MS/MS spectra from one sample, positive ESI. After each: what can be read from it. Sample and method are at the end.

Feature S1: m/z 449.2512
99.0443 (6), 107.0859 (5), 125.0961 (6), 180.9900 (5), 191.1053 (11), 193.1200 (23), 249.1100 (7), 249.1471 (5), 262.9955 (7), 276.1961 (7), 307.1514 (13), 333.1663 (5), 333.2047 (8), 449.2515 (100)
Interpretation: Tentative composition C23H38NaO7+. It comes off at 4.6 min.
Fragment ions: 449.2515 C23H38NaO7+ precursor; 333.2047 C18H30NaO4+; 333.1663 C17H26NaO5+; 307.1514 C15H24NaO5+; 249.1471 C13H22NaO3+; 249.1100 C12H18NaO4+; 193.1200 C10H18NaO2+; 191.1053 C10H16NaO2+; 125.0961 C8H13O+; 107.0859 C8H11+; 99.0443 C5H7O2+

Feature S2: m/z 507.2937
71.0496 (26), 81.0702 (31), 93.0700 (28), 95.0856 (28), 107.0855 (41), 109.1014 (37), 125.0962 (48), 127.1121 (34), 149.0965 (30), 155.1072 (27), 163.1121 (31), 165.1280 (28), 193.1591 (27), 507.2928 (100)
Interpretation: Fragments with one fitting formula: 165.1280 C11H17O+, 163.1121 C11H15O+, 155.1072 C9H15O2+, 149.0965 C10H13O+, 127.1121 C8H15O+, 125.0962 C8H13O+, 109.1014 C8H13+, 107.0855 C8H11+, 95.0856 C7H11+, 93.0700 C7H9+, 81.0702 C6H9+, 71.0496 C4H7O+. Formula candidates: C28H43O8+, score 0.38. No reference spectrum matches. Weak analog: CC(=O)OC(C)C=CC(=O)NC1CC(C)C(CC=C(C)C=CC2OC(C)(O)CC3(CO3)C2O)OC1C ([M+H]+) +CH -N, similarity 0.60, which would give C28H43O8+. It comes off at 4.6 min.

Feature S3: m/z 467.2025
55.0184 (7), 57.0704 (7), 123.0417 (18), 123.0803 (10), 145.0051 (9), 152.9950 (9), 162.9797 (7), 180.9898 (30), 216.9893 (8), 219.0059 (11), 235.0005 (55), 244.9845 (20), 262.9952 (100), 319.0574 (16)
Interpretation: Fragments with one fitting formula: 123.0803 C8H11O+, 57.0704 C4H9+, 55.0184 C3H3O+. No confident formula. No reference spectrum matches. It comes off at 4.7 min.

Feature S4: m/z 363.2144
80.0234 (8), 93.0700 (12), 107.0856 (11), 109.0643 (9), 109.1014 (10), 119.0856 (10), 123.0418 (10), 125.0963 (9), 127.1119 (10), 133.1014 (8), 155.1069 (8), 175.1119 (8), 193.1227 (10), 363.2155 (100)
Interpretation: Tentative composition C21H31O5+. It comes off at 4.7 min.
Fragment ions: 363.2155 C21H31O5+ precursor; 193.1227 C12H17O2+; 175.1119 C12H15O+; 155.1069 C9H15O2+; 133.1014 C10H13+; 127.1119 C8H15O+; 125.0963 C8H13O+; 119.0856 C9H11+; 109.1014 C8H13+; 109.0643 C7H9O+; 107.0856 C8H11+; 93.0700 C7H9+

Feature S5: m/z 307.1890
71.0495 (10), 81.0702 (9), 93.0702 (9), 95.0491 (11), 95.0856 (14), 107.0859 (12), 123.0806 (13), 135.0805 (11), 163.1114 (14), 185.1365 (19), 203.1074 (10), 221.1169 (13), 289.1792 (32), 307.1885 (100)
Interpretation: Losses from the precursor: H2O to 289.1792. Fragments with one fitting formula: 135.0805 C9H11O+, 123.0806 C8H11O+, 107.0859 C8H11+, 95.0856 C7H11+, 95.0491 C6H7O+, 93.0702 C7H9+, 81.0702 C6H9+, 71.0495 C4H7O+. No confident formula. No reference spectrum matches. It comes off at 4.7 min.

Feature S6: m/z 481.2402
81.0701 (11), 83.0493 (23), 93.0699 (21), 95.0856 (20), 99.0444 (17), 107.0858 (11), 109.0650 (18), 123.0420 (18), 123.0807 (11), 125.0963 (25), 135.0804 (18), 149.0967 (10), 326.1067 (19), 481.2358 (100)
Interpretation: Fragments with one fitting formula: 149.0967 C10H13O+, 135.0804 C9H11O+, 125.0963 C8H13O+, 123.0807 C8H11O+, 109.0650 C7H9O+, 107.0858 C8H11+, 99.0444 C5H7O2+, 95.0856 C7H11+, 93.0699 C7H9+, 83.0493 C5H7O+, 81.0701 C6H9+. Formula candidates: C23H38NaO9+, score 0.10. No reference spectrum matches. It comes off at 4.7 min.

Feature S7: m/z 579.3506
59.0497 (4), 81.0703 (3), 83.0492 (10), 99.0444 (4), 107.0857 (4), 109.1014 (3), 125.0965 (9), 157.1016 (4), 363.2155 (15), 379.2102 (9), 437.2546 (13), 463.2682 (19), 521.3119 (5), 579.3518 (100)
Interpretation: Fragments with one fitting formula: 157.1016 C12H13+, 125.0965 C8H13O+, 109.1014 C8H13+, 107.0857 C8H11+, 99.0444 C5H7O2+, 83.0492 C5H7O+, 81.0703 C6H9+, 59.0497 C3H7O+. Formula candidates: C30H52NaO9+, score 0.23. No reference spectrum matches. It comes off at 4.7 min.

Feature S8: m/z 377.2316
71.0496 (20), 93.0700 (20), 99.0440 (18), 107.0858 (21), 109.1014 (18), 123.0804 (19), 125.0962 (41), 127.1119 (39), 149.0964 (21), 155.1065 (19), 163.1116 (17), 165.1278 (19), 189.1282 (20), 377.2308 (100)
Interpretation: Tentative composition C22H33O5+. It comes off at 4.7 min.
Fragment ions: 377.2308 C22H33O5+ precursor; 189.1282 C13H17O+; 165.1278 C11H17O+; 163.1116 C11H15O+; 155.1065 C9H15O2+; 149.0964 C10H13O+; 127.1119 C8H15O+; 125.0962 C8H13O+; 123.0804 C8H11O+; 109.1014 C8H13+; 107.0858 C8H11+; 99.0440 C5H7O2+; 93.0700 C7H9+; 71.0496 C4H7O+

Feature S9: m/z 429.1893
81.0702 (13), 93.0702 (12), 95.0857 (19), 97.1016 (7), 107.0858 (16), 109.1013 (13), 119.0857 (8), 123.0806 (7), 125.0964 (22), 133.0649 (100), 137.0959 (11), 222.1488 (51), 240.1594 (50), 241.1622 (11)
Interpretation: Tentative composition C24H29O7+. A better scan would help confirm this. It comes off at 4.7 min.
Fragment ions: 137.0959 C9H13O+; 133.0649 C9H9O+; 125.0964 C8H13O+; 123.0806 C8H11O+; 119.0857 C9H11+; 109.1013 C8H13+; 107.0858 C8H11+; 97.1016 C7H13+; 95.0857 C7H11+; 93.0702 C7H9+; 81.0702 C6H9+

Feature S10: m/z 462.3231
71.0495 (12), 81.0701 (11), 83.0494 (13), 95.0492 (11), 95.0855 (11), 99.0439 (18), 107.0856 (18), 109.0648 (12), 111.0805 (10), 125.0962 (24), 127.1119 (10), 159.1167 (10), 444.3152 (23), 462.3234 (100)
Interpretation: Formula candidates: C24H48NO5S+, score 0.86. Top candidate: [M+H]+ of C24H47NO5S. Assuming C24H48NO5S+: assigned ions: 444.3152 C24H46NO4S+, 159.1167 C12H15+, 127.1119 C8H15O+, 125.0962 C8H13O+, 111.0805 C7H11O+, 109.0648 C7H9O+, 107.0856 C8H11+, 99.0439 C5H7O2+, 95.0855 C7H11+, 95.0492 C6H7O+, 83.0494 C5H7O+, 81.0701 C6H9+, 71.0495 C4H7O+. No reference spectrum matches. It comes off at 4.7 min.

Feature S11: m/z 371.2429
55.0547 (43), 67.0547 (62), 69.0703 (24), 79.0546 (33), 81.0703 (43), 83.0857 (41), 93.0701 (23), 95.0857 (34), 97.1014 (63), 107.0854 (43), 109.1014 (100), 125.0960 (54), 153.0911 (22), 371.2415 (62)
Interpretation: C20H35O6+; most likely C20H34O6 as [M+H]+. No structure assigned. It comes off at 4.7 min.
Fragment ions: 371.2415 C20H35O6+ precursor; 153.0911 C9H13O2+; 125.0960 C8H13O+; 109.1014 C8H13+; 107.0854 C8H11+; 97.1014 C7H13+; 95.0857 C7H11+; 93.0701 C7H9+; 83.0857 C6H11+; 81.0703 C6H9+; 79.0546 C6H7+; 69.0703 C5H9+; 67.0547 C5H7+; 55.0547 C4H7+

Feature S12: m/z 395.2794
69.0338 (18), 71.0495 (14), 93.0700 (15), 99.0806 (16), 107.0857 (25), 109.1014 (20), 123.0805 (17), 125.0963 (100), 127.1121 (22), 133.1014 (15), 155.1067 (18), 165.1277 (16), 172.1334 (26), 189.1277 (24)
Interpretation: Tentative composition C23H39O5+. A better scan would help confirm this. It comes off at 4.7 min.
Fragment ions: 189.1277 C13H17O+; 165.1277 C11H17O+; 155.1067 C9H15O2+; 133.1014 C10H13+; 127.1121 C8H15O+; 125.0963 C8H13O+; 123.0805 C8H11O+; 109.1014 C8H13+; 107.0857 C8H11+; 99.0806 C6H11O+; 93.0700 C7H9+; 71.0495 C4H7O+; 69.0338 C4H5O+

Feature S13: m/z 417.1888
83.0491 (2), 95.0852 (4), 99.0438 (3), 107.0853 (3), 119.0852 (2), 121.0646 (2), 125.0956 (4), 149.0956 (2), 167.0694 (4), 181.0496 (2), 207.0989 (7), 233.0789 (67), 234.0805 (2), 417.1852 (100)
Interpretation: Fragments with one fitting formula: 99.0438 C5H7O2+, 95.0852 C7H11+. No confident formula. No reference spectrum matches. It comes off at 4.8 min.

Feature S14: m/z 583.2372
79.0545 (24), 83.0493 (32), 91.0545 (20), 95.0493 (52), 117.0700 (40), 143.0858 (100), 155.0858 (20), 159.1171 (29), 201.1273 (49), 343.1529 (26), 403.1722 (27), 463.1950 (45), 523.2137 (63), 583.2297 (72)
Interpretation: Fragments with one fitting formula: 159.1171 C12H15+, 155.0858 C12H11+, 143.0858 C11H11+, 117.0700 C9H9+, 95.0493 C6H7O+, 91.0545 C7H7+, 83.0493 C5H7O+, 79.0545 C6H7+. Formula candidates: C26H40NaO13+, score 0.12. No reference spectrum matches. It comes off at 4.8 min.

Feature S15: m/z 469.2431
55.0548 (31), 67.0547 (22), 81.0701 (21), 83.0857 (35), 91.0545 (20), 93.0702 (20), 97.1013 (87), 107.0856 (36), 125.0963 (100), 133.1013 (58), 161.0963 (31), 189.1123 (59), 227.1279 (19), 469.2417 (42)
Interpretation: Tentative composition C24H37O9+. It comes off at 4.8 min.
Fragment ions: 469.2417 C24H37O9+ precursor; 227.1279 C12H19O4+; 189.1123 C9H17O4+; 161.0963 C11H13O+; 133.1013 C10H13+; 125.0963 C8H13O+; 107.0856 C8H11+; 97.1013 C7H13+; 93.0702 C7H9+; 91.0545 C7H7+; 83.0857 C6H11+; 81.0701 C6H9+; 67.0547 C5H7+; 55.0548 C4H7+

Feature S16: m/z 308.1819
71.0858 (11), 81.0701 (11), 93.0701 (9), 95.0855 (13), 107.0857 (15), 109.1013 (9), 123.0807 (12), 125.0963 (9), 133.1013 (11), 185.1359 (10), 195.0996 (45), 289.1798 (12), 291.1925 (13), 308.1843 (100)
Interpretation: Tentative composition C15H27NNaO4+. Another ion of the same compound would help confirm this. It comes off at 4.8 min.
Fragment ions: 308.1843 C15H27NNaO4+ precursor; 195.0996 C9H16NaO3+; 133.1013 C10H13+; 125.0963 C8H13O+; 123.0807 C8H11O+; 109.1013 C8H13+; 107.0857 C8H11+; 95.0855 C7H11+; 93.0701 C7H9+; 81.0701 C6H9+; 71.0858 C5H11+

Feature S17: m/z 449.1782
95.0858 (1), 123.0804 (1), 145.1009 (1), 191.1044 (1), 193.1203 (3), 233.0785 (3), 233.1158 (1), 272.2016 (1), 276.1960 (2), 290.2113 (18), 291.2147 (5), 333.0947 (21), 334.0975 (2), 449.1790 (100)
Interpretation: Tentative composition C21H30NaO9+. A better scan would help confirm this. It comes off at 4.8 min.
Fragment ions: 449.1790 C21H30NaO9+ precursor; 333.0947 C15H18NaO7+; 233.1158 C12H18NaO3+; 233.0785 C11H14NaO4+; 193.1203 C10H18NaO2+; 191.1044 C10H16NaO2+; 145.1009 C11H13+; 123.0804 C8H11O+; 95.0858 C7H11+

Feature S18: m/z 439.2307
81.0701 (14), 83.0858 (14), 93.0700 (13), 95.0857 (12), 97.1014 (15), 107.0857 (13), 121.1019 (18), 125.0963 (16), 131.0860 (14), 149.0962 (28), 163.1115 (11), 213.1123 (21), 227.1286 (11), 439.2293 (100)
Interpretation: Tentative composition C21H36NaO8+. Another ion of the same compound would help confirm this. It comes off at 4.8 min.
Fragment ions: 439.2293 C21H36NaO8+ precursor; 227.1286 C12H19O4+; 213.1123 C11H17O4+; 163.1115 C11H15O+; 149.0962 C10H13O+; 131.0860 C10H11+; 125.0963 C8H13O+; 121.1019 C9H13+; 107.0857 C8H11+; 97.1014 C7H13+; 95.0857 C7H11+; 93.0700 C7H9+; 83.0858 C6H11+; 81.0701 C6H9+

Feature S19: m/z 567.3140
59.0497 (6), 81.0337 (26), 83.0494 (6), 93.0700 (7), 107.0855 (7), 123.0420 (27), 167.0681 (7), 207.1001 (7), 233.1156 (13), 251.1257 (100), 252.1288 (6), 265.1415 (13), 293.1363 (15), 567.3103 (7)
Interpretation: Tentative composition C28H48NaO10+. It comes off at 4.8 min.
Fragment ions: 567.3103 C28H48NaO10+ precursor; 293.1363 C14H22NaO5+; 265.1415 C13H22NaO4+; 251.1257 C12H20NaO4+; 233.1156 C12H18NaO3+; 207.1001 C10H16NaO3+; 167.0681 C7H12NaO3+; 123.0420 C5H8NaO2+; 107.0855 C8H11+; 93.0700 C7H9+; 83.0494 C5H7O+; 81.0337 C5H5O+; 59.0497 C3H7O+

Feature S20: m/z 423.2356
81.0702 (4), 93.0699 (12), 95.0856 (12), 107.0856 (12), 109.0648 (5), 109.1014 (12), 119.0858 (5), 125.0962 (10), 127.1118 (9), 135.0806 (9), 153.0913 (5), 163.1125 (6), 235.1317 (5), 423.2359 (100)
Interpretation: C21H36NaO7+; most likely C21H36O7 as [M+Na]+. No structure assigned. A better scan would help confirm this. It comes off at 4.8 min.
Fragment ions: 423.2359 C21H36NaO7+ precursor; 163.1125 C11H15O+; 153.0913 C9H13O2+; 135.0806 C9H11O+; 127.1118 C8H15O+; 125.0962 C8H13O+; 119.0858 C9H11+; 109.1014 C8H13+; 109.0648 C7H9O+; 107.0856 C8H11+; 95.0856 C7H11+; 93.0699 C7H9+; 81.0702 C6H9+

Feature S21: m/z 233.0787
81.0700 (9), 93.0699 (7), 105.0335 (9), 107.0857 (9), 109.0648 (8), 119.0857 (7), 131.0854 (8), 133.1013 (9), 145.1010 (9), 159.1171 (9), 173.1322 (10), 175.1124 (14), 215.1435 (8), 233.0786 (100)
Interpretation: Tentative composition C11H14NaO4+. It comes off at 4.8 min.
Fragment ions: 233.0786 C11H14NaO4+ precursor; 131.0854 C10H11+; 119.0857 C9H11+; 109.0648 C7H9O+; 107.0857 C8H11+; 105.0335 C7H5O+; 93.0699 C7H9+; 81.0700 C6H9+

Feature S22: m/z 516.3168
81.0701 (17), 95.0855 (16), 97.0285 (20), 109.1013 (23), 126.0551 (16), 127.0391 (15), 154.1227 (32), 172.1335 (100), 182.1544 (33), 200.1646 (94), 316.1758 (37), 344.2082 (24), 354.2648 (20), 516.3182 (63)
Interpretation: Losses from the precursor: C6H10O5 to 354.2648. Formula candidates: C26H46NO9+, score 0.77. Assuming C26H46NO9+: fragment formulas: 354.2648 C20H36NO4+, 344.2082 C17H30NO6+, 316.1758 C15H26NO6+, 200.1646 C11H22NO2+, 182.1544 C11H20NO+, 172.1335 C9H18NO2+, 154.1227 C9H16NO+, 127.0391 C6H7O3+, 109.1013 C8H13+, 97.0285 C5H5O2+, 95.0855 C7H11+, 81.0701 C6H9+. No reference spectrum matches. It comes off at 4.8 min.

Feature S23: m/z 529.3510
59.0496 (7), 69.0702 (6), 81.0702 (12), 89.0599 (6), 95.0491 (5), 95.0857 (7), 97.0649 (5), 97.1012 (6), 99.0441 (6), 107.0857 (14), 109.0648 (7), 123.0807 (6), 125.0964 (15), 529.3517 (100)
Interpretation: Formula candidates: C32H49O6+, score 0.64. Assuming C32H49O6+: assigned ions: 125.0964 C8H13O+, 123.0807 C8H11O+, 109.0648 C7H9O+, 107.0857 C8H11+, 99.0441 C5H7O2+, 97.1012 C7H13+, 97.0649 C6H9O+, 95.0857 C7H11+, 95.0491 C6H7O+, 81.0702 C6H9+, 69.0702 C5H9+, 59.0496 C3H7O+. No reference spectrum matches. It comes off at 4.8 min.

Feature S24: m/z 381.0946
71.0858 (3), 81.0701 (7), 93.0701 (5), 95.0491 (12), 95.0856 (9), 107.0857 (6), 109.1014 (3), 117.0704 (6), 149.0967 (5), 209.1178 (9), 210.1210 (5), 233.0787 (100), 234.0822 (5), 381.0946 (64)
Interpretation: Fragments with one fitting formula: 149.0967 C10H13O+, 117.0704 C9H9+, 107.0857 C8H11+, 95.0856 C7H11+, 95.0491 C6H7O+, 93.0701 C7H9+, 81.0701 C6H9+. Formula candidates: C19H18NaO7+, score 0.28. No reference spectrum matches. It comes off at 4.8 min.

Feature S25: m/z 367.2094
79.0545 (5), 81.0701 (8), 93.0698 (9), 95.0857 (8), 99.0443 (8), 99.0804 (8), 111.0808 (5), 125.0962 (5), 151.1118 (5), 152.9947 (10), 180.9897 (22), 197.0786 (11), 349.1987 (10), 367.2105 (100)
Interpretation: Losses from the precursor: H2O to 349.1987. Fragments with one fitting formula: 151.1118 C10H15O+, 125.0962 C8H13O+, 111.0808 C7H11O+, 99.0804 C6H11O+, 99.0443 C5H7O2+, 95.0857 C7H11+, 93.0698 C7H9+, 81.0701 C6H9+, 79.0545 C6H7+. Formula candidates: C18H32NaO6+, score 0.41. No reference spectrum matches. It comes off at 4.8 min.

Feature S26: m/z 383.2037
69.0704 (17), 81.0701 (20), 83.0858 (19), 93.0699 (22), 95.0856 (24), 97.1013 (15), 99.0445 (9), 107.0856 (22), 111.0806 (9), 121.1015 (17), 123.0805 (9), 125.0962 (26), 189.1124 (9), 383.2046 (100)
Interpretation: Tentative composition C18H32NaO7+. Another ion of the same compound would help confirm this. It comes off at 4.9 min.
Fragment ions: 383.2046 C18H32NaO7+ precursor; 189.1124 C9H17O4+; 125.0962 C8H13O+; 123.0805 C8H11O+; 121.1015 C9H13+; 111.0806 C7H11O+; 107.0856 C8H11+; 99.0445 C5H7O2+; 97.1013 C7H13+; 95.0856 C7H11+; 93.0699 C7H9+; 83.0858 C6H11+; 81.0701 C6H9+; 69.0704 C5H9+

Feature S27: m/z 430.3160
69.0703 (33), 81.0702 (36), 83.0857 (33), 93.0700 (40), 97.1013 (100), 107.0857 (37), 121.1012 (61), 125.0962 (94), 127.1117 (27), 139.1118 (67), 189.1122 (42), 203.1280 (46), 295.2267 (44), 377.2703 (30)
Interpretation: C23H44NO6+; most likely C23H40O6 as [M+NH4]+. No structure assigned. It comes off at 4.9 min.
Fragment ions: 377.2703 C23H37O4+ (loss of 2 H2O + NH3); 295.2267 C18H31O3+; 203.1280 C10H19O4+; 189.1122 C9H17O4+; 139.1118 C9H15O+; 127.1117 C8H15O+; 125.0962 C8H13O+; 121.1012 C9H13+; 107.0857 C8H11+; 97.1013 C7H13+; 93.0700 C7H9+; 83.0857 C6H11+; 81.0702 C6H9+; 69.0703 C5H9+

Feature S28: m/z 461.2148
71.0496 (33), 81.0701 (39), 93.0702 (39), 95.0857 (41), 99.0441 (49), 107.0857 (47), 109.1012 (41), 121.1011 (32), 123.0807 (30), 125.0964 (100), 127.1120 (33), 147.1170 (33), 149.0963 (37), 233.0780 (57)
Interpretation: Fragments with one fitting formula: 149.0963 C10H13O+, 147.1170 C11H15+, 127.1120 C8H15O+, 125.0964 C8H13O+, 123.0807 C8H11O+, 121.1011 C9H13+, 109.1012 C8H13+, 107.0857 C8H11+, 99.0441 C5H7O2+, 95.0857 C7H11+, 93.0702 C7H9+, 81.0701 C6H9+, 71.0496 C4H7O+. No confident formula. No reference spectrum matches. It comes off at 4.9 min.

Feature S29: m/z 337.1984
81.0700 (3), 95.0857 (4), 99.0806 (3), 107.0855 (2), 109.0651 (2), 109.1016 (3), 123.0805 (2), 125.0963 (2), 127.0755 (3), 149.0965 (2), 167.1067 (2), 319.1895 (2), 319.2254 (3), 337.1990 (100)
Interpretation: Tentative composition C17H30NaO5+. Another ion of the same compound would help confirm this. It comes off at 4.9 min.
Fragment ions: 337.1990 C17H30NaO5+ precursor; 167.1067 C10H15O2+; 149.0965 C10H13O+; 127.0755 C7H11O2+; 125.0963 C8H13O+; 123.0805 C8H11O+; 109.1016 C8H13+; 109.0651 C7H9O+; 107.0855 C8H11+; 99.0806 C6H11O+; 95.0857 C7H11+; 81.0700 C6H9+

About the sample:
Instrument: Q Exactive
Method: C18 RP-UHPLC Q Exactive positive
Run type: blank
Dataset: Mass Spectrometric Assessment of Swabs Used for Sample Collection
Keywords: Swab, metabolomics, GNPS, feces
Accession: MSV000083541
